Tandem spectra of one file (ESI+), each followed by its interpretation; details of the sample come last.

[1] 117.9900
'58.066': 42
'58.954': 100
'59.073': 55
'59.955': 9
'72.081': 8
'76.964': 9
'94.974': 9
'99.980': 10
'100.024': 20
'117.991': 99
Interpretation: Likely magnesium adduct ion: MgC2H5NOCl+. Confidence 0.74. RT = 15 s

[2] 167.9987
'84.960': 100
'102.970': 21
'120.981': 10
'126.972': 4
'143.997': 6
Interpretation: Reads as inorganic or metal-containing ion. Confidence 0.80. RT = 7 s

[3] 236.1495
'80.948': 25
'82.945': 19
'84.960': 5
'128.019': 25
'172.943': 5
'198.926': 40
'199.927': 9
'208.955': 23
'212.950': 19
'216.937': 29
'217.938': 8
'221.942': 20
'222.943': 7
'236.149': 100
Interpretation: Tentative composition C10H22NO5+. This scan alone may not settle the call. Some main peaks are unassigned, so the spectrum may be mixed. RT = 20 s

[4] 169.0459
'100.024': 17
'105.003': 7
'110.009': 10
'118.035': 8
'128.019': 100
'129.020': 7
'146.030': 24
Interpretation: Likely magnesium adduct ion: MgC5H9N2O3+. Confidence 0.93. RT = 15 s

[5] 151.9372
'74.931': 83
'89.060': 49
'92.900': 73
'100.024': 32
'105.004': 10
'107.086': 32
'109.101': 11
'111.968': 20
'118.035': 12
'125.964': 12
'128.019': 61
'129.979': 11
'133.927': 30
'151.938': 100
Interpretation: Mass differences fit H2O to 133.927. RT = 8 s

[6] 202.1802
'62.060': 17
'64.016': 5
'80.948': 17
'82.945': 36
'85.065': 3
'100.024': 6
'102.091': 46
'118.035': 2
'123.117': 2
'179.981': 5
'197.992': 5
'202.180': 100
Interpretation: The ion is C11H24NO2+. This scan alone may not settle the call. RT = 15 s

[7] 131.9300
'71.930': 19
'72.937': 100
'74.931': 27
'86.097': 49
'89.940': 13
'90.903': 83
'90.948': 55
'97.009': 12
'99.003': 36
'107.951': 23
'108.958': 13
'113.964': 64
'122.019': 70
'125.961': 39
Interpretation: Likely iron adduct ion: FeC2H3NCl+. Confidence 0.97. RT = 10 s

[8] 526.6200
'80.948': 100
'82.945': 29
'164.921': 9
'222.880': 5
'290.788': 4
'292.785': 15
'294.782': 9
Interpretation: Reads as inorganic or metal-containing ion. Confidence 0.80. RT = 17 s

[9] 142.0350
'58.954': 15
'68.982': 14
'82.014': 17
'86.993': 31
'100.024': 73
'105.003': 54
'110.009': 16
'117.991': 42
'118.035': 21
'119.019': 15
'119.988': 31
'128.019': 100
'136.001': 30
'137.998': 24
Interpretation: Likely magnesium adduct ion: MgC4H8NO3+. Confidence 0.70. RT = 19 s

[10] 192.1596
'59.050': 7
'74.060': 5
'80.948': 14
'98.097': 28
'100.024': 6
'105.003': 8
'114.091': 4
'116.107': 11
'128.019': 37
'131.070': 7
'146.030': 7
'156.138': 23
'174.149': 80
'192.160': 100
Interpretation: [M+H]+ of C9H21NO3, probably Triisopropanolamine, CC(O)CN(CC(C)O)CC(C)O. Class: Organonitrogen compounds. Confidence 0.88. RT = 20 s.
Chance of each structure for C9H21NO3 [M+H]+: Triisopropanolamine, CC(O)CN(CC(C)O)CC(C)O, p=0.88; not listed, p=0.12
Annotated peaks: 192.160 = precursor; 174.149 = C9H20NO2+ (loss of H2O); 156.138 = C9H18NO+ (loss of 2 H2O); 116.107 = C6H14NO+ (loss of C3H8O2); 114.091 = C6H12NO+ (loss of C3H10O2); 98.097 = C6H12N+ (loss of C3H10O3); 74.060 = C3H8NO+; 59.050 = C3H7O+

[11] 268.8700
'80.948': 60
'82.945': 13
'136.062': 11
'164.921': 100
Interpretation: Reads as inorganic or metal-containing ion. Confidence 0.80. RT = 19 s

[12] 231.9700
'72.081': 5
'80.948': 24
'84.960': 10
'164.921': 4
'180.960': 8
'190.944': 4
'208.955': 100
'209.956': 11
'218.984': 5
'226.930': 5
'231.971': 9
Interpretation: Reads as inorganic or metal-containing ion. Confidence 0.80. RT = 20 s

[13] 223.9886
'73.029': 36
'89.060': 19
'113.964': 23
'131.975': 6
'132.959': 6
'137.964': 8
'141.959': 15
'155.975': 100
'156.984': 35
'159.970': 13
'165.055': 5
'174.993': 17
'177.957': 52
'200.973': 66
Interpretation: Reads as inorganic or metal-containing ion. Confidence 0.80. RT = 9 s

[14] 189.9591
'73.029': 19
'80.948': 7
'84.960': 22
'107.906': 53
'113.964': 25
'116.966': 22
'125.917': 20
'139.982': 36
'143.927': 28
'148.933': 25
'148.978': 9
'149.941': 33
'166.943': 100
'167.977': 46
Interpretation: Reads as inorganic or metal-containing ion. Confidence 0.80. RT = 11 s

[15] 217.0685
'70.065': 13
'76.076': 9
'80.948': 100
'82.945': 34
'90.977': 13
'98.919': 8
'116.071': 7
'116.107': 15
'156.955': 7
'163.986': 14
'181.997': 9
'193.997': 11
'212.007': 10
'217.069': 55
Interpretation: Reads as inorganic or metal-containing ion. Confidence 0.80. RT = 18 s

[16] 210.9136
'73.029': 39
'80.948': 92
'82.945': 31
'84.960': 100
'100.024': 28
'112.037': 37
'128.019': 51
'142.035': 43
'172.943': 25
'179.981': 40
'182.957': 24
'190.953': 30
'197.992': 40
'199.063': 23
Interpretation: Reads as inorganic or metal-containing ion. This scan alone may not settle the call. Confidence 0.78. RT = 21 s

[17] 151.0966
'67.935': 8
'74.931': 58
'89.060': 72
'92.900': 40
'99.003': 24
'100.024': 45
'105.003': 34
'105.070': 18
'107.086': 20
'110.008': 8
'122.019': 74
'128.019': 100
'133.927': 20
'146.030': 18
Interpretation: Likely formula C6H14O4 ([M+H]+, ion C6H15O4+). Some main peaks are unassigned, so the spectrum may be mixed. RT = 9 s

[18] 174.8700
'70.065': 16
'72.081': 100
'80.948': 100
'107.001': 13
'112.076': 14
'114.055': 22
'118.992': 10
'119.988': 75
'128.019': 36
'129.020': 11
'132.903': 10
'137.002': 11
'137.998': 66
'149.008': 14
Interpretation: Reads as inorganic or metal-containing ion. This scan alone may not settle the call. Confidence 0.74. RT = 20 s

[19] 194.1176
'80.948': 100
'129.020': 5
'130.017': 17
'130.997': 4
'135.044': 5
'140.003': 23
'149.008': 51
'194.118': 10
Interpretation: Tentative composition C11H16NO2+. Some main peaks are unassigned, so the spectrum may be mixed. RT = 14 s

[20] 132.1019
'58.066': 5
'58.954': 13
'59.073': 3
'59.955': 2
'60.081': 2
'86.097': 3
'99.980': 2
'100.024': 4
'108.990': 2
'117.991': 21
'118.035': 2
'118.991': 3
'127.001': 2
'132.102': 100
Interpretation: Tentative composition C6H14NO2+. RT = 16 s

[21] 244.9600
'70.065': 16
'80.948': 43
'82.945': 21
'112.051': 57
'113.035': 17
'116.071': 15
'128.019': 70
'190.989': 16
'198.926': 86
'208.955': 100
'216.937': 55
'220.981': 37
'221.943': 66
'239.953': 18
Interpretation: Reads as inorganic or metal-containing ion. Confidence 0.80. RT = 21 s

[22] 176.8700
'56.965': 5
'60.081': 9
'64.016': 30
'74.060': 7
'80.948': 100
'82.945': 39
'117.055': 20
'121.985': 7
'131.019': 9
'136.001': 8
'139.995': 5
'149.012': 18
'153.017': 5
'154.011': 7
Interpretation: Reads as inorganic or metal-containing ion. This scan alone may not settle the call. Confidence 0.78. RT = 19 s

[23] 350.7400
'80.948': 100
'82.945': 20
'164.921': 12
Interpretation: Reads as inorganic or metal-containing ion. Confidence 0.80. RT = 17 s

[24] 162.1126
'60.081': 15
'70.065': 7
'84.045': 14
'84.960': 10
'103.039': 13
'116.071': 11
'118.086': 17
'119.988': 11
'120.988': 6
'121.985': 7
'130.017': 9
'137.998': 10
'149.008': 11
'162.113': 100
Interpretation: Tentative composition C7H16NO3+. RT = 20 s

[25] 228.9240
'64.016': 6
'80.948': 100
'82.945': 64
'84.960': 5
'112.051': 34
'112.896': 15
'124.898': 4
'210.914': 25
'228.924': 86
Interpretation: Reads as inorganic or metal-containing ion. Confidence 0.80. RT = 16 s

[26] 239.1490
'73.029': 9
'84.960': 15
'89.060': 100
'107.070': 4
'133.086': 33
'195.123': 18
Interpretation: [M+H]+ of C10H22O6, probably pentaethylene glycol, OCCOCCOCCOCCOCCO. Class: Organooxygen compounds. Confidence 0.85. RT = 8 s.
Chance of each structure for C10H22O6 [M+H]+: pentaethylene glycol, OCCOCCOCCOCCOCCO, p=0.85; not listed, p=0.15
Annotated peaks: 195.123 = C8H19O5+ (loss of C2H4O); 133.086 = C6H13O3+ (*CCOCCOCCO); 107.070 = C4H11O3+ (*OCCOCCO); 89.060 = C4H9O2+ (*CCOCCO); 73.029 = C3H5O2+

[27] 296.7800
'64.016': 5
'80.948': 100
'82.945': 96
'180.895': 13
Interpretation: Reads as inorganic or metal-containing ion. Confidence 0.80. RT = 17 s

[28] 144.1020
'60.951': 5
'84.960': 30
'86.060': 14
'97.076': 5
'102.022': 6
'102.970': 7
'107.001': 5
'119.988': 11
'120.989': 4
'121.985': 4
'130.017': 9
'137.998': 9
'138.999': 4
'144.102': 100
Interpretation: Tentative composition C7H14NO2+. RT = 18 s

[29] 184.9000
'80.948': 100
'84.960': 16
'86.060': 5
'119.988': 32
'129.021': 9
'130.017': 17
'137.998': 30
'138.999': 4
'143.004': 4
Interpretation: Reads as inorganic or metal-containing ion. This scan alone may not settle the call. Confidence 0.76. RT = 19 s

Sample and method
Source given for the study: environmental samples
Mass spectrometer: Q Exactive
Preparation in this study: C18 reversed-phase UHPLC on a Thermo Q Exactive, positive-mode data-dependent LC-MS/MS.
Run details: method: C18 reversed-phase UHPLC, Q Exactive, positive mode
Dataset: EMP 500 Metabolomics
